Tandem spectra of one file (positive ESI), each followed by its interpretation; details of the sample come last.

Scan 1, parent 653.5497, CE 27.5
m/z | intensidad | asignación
57.0703 | 44 | C4H9+
67.0547 | 35 | C5H7+
69.0702 | 28 | C5H9+
71.0858 | 31 | C5H11+
79.0544 | 24 | C6H7+
81.0701 | 41 | C6H9+
83.0860 | 29 | C6H11+
85.1014 | 18 | C6H13+
91.0547 | 20 | C7H7+
91.9516 | 100 | 
93.0704 | 29 | C7H9+
95.0860 | 47 | C7H11+
97.1015 | 21 | C7H13+
105.0702 | 17 | C8H9+
109.1017 | 17 | C8H13+
111.1177 | 11 | C8H15+
117.0703 | 13 | C9H9+
119.0859 | 20 | C9H11+
131.0864 | 14 | C10H11+
145.1015 | 11 | C11H13+
157.1013 | 13 | C12H13+
175.1501 | 12 | C13H19+
336.1837 | 14 | 
418.5044 | 14 | 
431.9897 | 12 | 
653.5499 | 21 | C43H73O4+ (precursor)
Result: Tentative composition C43H73O4+. Class: Glycerolipids. A better scan would help confirm this. tR 10.6 min.

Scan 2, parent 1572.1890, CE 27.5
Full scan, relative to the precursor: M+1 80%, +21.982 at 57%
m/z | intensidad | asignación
125.0003 | 3 | 
184.0739 | 100 | C5H15NO4P+
185.0776 | 3 | 
198.0895 | 2 | 
786.6014 | 4 | 
Result: Probably PC 36:2, C44H84NO8P, as [2M+H]+. Another ion of the same compound would help confirm this. tR 10.6 min.

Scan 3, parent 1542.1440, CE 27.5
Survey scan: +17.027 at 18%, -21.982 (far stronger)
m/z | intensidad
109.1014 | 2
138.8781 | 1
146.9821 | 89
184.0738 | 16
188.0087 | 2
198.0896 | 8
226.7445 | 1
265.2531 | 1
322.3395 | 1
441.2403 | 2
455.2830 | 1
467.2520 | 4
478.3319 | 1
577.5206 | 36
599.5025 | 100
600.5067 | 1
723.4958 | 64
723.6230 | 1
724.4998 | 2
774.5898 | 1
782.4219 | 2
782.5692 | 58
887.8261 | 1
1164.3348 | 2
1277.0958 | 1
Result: Tentative composition C84H164N2NaO16P2+. Another ion of the same compound would help confirm this. Some main peaks are unassigned, so the spectrum may be mixed. tR 10.6 min.

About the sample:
Source: Mus musculus
Acquired on: Thermo Q Exactive Orbitrap
Run details: treatment: vehicle; medium: linoleic acid-enriched diet; material: blood plasma; chromatography: Reversed phase; Thermo Acclaim C30 (150 x 2.1mm,3um); sample source: Plasma
Project: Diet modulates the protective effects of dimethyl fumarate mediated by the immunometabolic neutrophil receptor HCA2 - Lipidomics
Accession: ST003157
